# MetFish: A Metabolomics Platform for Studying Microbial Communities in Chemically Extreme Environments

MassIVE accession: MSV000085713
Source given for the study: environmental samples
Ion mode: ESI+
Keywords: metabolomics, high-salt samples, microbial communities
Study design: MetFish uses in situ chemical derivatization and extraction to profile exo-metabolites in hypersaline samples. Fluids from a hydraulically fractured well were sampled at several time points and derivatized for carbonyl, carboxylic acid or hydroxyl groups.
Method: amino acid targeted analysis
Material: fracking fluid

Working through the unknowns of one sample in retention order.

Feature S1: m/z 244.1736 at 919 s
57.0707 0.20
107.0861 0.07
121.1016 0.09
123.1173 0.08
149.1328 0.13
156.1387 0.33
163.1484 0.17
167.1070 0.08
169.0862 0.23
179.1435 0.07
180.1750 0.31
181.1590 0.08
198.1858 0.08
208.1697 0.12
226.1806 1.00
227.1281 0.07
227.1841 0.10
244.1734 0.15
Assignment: Fragments with one fitting formula: 123.1173 C9H15+, 57.0707 C4H9+.

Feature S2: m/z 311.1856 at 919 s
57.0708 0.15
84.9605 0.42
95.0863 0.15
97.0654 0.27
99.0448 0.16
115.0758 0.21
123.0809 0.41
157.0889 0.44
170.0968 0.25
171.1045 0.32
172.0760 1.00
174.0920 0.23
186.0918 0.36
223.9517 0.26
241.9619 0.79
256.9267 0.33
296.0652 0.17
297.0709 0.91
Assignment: Fragments with one fitting formula: 123.0809 C8H11O+, 115.0758 C6H11O2+, 99.0448 C5H7O2+, 97.0654 C6H9O+, 95.0863 C7H11+, 57.0708 C4H9+.

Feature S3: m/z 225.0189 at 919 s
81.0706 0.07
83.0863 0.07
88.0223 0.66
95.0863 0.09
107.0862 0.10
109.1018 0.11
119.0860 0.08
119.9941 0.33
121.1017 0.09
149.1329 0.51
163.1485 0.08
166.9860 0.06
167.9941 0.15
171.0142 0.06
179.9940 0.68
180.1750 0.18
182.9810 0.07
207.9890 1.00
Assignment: Not annotated.

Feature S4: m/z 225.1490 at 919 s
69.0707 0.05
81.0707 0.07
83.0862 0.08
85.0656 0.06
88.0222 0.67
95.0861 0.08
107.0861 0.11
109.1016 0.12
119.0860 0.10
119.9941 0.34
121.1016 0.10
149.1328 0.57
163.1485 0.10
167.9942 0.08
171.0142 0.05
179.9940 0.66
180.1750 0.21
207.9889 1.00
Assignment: Ion formula probably C13H21O3+. Much of the strong signal is not assigned to this ion.

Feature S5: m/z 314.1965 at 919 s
93.0706 0.30 "C7H9+"
95.0862 0.43 "C7H11+"
97.0655 0.92 "C6H9O+"
99.0447 0.61 "C5H7O2+"
101.0602 0.30 "C5H9O2+"
109.1018 0.33 "C8H13+"
111.0810 0.29 "C7H11O+"
113.0602 0.61 "C6H9O2+"
115.0758 0.26 "C6H11O2+"
121.1016 0.40 "C9H13+"
123.0809 1.00 "C8H11O+"
137.0965 0.32 "C9H13O+"
141.0912 0.25 "C8H13O2+"
167.9940 0.45
200.0885 0.30
212.2016 0.27 "C13H26NO+"
239.1276 0.24
251.1283 0.28 "C14H19O4+ (C2H9NO lost)"
Assignment: Ion formula probably C16H28NO5+.

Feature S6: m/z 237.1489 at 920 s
95.0851 0.07 "C7H11+"
119.0860 0.07 "C9H11+"
123.0809 0.16 "C8H11O+"
135.1172 0.08 "C10H15+"
137.0965 0.50 "C9H13O+"
157.0759 0.20
158.0732 0.10 "C11H10O+•"
158.0783 0.07
159.1171 0.23 "C12H15+ (C2H6O3 lost)"
161.0123 0.09
166.9862 0.11
167.9942 0.10
171.0920 0.08
177.1277 0.10 "C12H17O+ (C2H4O2 lost)"
179.1070 1.00 "C11H15O2+ (C3H6O lost)"
180.1106 0.07
210.0224 0.07
222.0461 0.12
Assignment: Likely formula C14H20O3 ([M+H]+, ion C14H21O3+).
Possible structures for C14H20O3 [M+H]+ (probability): CC(=O)C=C(C)C12OOC(C=C1C)CC2(C)C (0.47); CC(=O)C=C(C)C12OC1(C)C1OC1CC2(C)C (0.12); 4-[5-(4-oxopentan-2-yl)furan-2-yl]pentan-2-one, CC(=O)CC(C)c1ccc(C(C)CC(C)=O)o1 (0.10); something else (0.31)

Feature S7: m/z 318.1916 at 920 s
69.0707 0.14 "C5H9+"
95.0863 0.16 "C7H11+"
97.0655 0.61 "C6H9O+"
99.0447 0.19 "C5H7O2+"
99.0811 0.23 "C6H11O+"
101.0604 0.35 "C5H9O2+"
109.1016 0.14 "C8H13+"
111.0809 0.31 "C7H11O+"
113.0602 1.00 "C6H9O2+"
115.0758 0.16 "C6H11O2+"
123.0810 0.26 "C8H11O+"
125.0965 0.15 "C8H13O+"
127.0758 0.18 "C7H11O2+"
137.0964 0.15 "C9H13O+"
171.1024 0.13
206.1036 0.87 "C8H16NO5+"
247.9261 0.16
284.0800 0.14
Assignment: Ion formula probably C15H28NO6+.

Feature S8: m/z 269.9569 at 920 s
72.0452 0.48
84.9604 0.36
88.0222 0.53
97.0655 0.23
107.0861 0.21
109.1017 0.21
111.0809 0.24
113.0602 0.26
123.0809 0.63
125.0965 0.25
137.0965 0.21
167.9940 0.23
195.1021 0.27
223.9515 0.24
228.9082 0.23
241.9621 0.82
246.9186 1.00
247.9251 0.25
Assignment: Neutral losses: CO to 241.9621, CH2O2 to 223.9515.

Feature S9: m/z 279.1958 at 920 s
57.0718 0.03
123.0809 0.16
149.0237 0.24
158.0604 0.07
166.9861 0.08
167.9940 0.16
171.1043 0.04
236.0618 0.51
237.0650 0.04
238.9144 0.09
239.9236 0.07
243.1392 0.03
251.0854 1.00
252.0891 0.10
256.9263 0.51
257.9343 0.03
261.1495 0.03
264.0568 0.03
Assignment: Ion formula probably C17H27O3+. Much of the strong signal is not assigned to this ion.

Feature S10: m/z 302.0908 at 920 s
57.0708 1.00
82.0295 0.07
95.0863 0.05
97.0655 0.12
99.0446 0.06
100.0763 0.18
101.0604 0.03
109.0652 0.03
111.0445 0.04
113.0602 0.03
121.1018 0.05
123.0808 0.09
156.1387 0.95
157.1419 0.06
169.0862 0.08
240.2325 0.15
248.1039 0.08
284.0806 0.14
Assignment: Ranked ion formulas (unconfirmed): C9H20NO8S+, score 0.84. Under C9H20NO8S+: fragments: 284.0806 C9H18NO7S+, 123.0808 C8H11O+, 121.1018 C9H13+, 100.0763 C5H10NO+, 99.0446 C5H7O2+, 97.0655 C6H9O+, 95.0863 C7H11+, 82.0295 C4H4NO+, 57.0708 C4H9+. Neutral losses: H2O to 284.0806.

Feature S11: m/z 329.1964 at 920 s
95.0862 0.29 "C7H11+"
97.0655 1.00 "C6H9O+"
98.9848 0.99
99.0447 0.37 "C5H7O2+"
99.0811 0.19 "C6H11O+"
101.0603 0.25 "C5H9O2+"
109.1017 0.22 "C8H13+"
111.0810 0.24 "C7H11O+"
113.0602 0.24 "C6H9O2+"
115.0759 0.27 "C6H11O2+"
121.1017 0.22 "C9H13+"
123.0809 0.60 "C8H11O+"
167.9941 0.22
172.0760 0.70
173.0795 0.51
174.0929 0.29
268.2639 0.75
314.0873 0.25
Assignment: Ion formula probably C17H29O6+.

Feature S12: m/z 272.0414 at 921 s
72.0452 0.44 "C3H6NO+"
88.0222 0.57 "C3H6NS+"
95.0862 0.15 "C7H11+"
97.0655 0.20 "C6H9O+"
99.0811 0.15 "C6H11O+"
109.1017 0.14 "C8H13+"
111.0810 0.16 "C7H11O+"
113.0795 0.16
121.1015 0.14 "C9H13+"
123.0808 0.19 "C8H11O+"
137.0965 0.14 "C9H13O+"
179.1069 0.14
181.9732 1.00 "C7H4NOS2+ (C4H10O2 lost)"
199.9840 0.33 "C7H6NO2S2+ (C4H8O lost)"
248.9160 0.50
249.9234 0.13
254.0310 0.22 "C11H12NO2S2+ (H2O lost)"
254.1671 0.50
Assignment: Ion formula probably C11H14NO3S2+.

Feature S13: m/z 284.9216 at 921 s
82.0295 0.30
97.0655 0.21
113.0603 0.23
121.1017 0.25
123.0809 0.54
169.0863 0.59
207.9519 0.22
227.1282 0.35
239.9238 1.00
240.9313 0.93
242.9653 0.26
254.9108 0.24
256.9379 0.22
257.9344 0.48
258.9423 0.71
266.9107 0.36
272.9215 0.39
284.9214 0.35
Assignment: Neutral losses: CH2O to 254.9108. Fragments with one fitting formula: 82.0295 C4H4NO+.

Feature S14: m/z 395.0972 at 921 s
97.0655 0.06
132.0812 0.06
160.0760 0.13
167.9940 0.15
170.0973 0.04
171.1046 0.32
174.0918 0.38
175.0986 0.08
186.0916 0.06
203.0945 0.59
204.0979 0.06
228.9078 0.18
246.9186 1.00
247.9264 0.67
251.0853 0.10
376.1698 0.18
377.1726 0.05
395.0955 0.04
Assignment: Fragments with one fitting formula: 132.0812 C9H10N+, 97.0655 C6H9O+.

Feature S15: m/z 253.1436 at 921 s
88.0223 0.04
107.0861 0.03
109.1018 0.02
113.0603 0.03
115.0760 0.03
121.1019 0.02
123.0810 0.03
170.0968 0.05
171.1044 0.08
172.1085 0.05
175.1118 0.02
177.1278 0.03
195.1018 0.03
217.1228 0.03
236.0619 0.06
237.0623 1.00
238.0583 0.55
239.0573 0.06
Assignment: Ion formula probably C14H21O4+. The call may need more than this one scan.

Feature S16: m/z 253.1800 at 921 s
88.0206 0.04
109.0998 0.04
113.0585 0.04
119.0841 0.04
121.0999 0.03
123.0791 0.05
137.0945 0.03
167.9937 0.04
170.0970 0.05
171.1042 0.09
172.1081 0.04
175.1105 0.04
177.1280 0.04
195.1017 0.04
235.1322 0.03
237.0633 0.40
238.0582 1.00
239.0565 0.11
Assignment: Ion formula probably C15H25O3+. The call may need more than this one scan.

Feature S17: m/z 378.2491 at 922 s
57.0343 0.04 "C3H5O+"
59.0500 0.78 "C3H7O+"
95.0860 0.01
96.9859 0.01
113.0598 0.01
115.0759 0.01
117.0914 0.22 "C6H13O2+"
123.0807 0.05 "C8H11O+"
141.0913 0.18 "C8H13O2+"
142.0949 0.01
151.0753 0.08 "C9H11O2+"
169.0863 0.60 "C9H13O3+"
170.0897 0.04
175.1333 0.01
181.1231 0.01
227.1283 1.00
228.1316 0.08
245.8231 0.01
Assignment: Likely formula C18H32O7 ([M+NH4]+, ion C18H36NO7+).

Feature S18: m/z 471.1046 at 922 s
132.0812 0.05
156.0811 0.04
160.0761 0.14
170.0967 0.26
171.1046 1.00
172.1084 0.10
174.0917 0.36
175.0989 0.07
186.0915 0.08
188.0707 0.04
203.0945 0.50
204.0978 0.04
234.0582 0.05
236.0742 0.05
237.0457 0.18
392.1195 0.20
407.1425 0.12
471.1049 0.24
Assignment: Ranked ion formulas (unconfirmed): C14H25N4O10P2+, score 0.29.

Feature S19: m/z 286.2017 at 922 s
57.0707 0.28 "C4H9+"
95.0862 0.25 "C7H11+"
97.0655 0.27 "C6H9O+"
101.0602 0.19 "C5H9O2+"
107.0862 0.17 "C8H11+"
109.1017 0.19 "C8H13+"
113.0602 0.33 "C6H9O2+"
119.9941 0.54
121.1016 0.41 "C9H13+"
123.0809 0.79 "C8H11O+"
123.1172 0.16 "C9H15+"
137.0963 0.17 "C9H13O+"
141.0913 0.21 "C8H13O2+"
156.1384 0.19 "C9H18NO+"
167.9939 0.26
169.0862 0.36 "C9H13O3+"
239.9239 1.00
257.9346 0.48
Assignment: Likely formula C15H24O4 ([M+NH4]+, ion C15H28NO4+).

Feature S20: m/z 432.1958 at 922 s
88.0222 0.09 "C3H6NS+"
92.1109 0.33
98.9848 0.23
146.0968 0.12 "C10H12N+"
167.9942 0.12
170.0968 0.82
171.1046 1.00
172.1084 0.09
174.0917 0.88
175.0956 0.08
186.0918 0.22 "C12H12NO+"
202.0867 0.21 "C12H12NO2+"
234.0588 0.59 "C12H12NO2S+"
241.9237 0.15
252.0684 0.26
325.1619 0.38 "C19H23N3S+•"
390.8985 0.17
401.1583 0.08
Assignment: Ion formula probably C22H30N3O4S+.

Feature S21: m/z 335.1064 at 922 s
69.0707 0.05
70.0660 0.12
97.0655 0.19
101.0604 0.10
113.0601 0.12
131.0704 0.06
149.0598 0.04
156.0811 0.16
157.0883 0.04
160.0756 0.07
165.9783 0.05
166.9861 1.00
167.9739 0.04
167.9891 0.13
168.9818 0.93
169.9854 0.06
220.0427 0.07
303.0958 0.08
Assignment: Fragments with one fitting formula: 156.0811 C11H10N+, 113.0601 C6H9O2+, 101.0604 C5H9O2+, 97.0655 C6H9O+, 70.0660 C4H8N+.

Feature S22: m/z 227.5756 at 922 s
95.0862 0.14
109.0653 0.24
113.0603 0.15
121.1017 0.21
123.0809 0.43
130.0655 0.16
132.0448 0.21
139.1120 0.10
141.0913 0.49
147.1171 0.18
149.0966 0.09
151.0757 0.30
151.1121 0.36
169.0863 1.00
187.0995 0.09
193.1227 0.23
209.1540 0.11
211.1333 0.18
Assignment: Not annotated.

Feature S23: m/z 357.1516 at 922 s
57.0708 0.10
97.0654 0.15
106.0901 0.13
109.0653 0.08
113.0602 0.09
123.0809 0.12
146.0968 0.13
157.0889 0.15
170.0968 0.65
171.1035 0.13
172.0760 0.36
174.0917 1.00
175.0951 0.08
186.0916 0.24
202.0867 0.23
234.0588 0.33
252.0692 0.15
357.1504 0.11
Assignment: Fragments with one fitting formula: 146.0968 C10H12N+, 123.0809 C8H11O+, 113.0602 C6H9O2+, 109.0653 C7H9O+, 97.0654 C6H9O+, 57.0708 C4H9+.

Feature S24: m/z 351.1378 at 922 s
100.0764 0.11 "C5H10NO+"
101.0603 0.12 "C5H9O2+"
123.0810 0.16 "C8H11O+"
146.0967 0.12 "C10H12N+"
157.0890 0.12 "C11H11N+•"
160.0762 0.11 "C10H10NO+"
170.0968 0.45
171.1044 0.20
172.0760 0.38 "C11H10NO+"
174.0917 1.00
184.0766 0.12 "C12H10NO+"
186.0918 0.27 "C12H12NO+"
202.0866 0.24 "C12H12NO2+"
203.0939 0.15
234.0588 0.28 "C12H12NO2S+"
252.0692 0.11 "C12H14NO3S+ (C5H9NO lost)"
256.9263 0.16
351.1382 0.17 "precursor"
Assignment: Likely formula C17H22N2O4S ([M+H]+, ion C17H23N2O4S+).
Possible structures for C17H22N2O4S [M+H]+ (probability): CC(C)C(NS(=O)(=O)c1cccc2c(N(C)C)cccc12)C(=O)O (0.38); CCCC(NS(=O)(=O)c1cccc2c(N(C)C)cccc12)C(=O)O (0.14); something else (0.48)

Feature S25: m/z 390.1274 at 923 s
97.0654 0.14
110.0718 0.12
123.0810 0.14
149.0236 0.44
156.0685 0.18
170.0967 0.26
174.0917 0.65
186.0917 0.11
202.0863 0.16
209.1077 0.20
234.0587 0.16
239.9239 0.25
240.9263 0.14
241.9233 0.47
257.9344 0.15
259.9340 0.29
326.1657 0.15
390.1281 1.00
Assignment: Fragments with one fitting formula: 123.0810 C8H11O+, 110.0718 C5H8N3+, 97.0654 C6H9O+. Often a marker: 110.0718 (histidine immonium); isomers are possible.
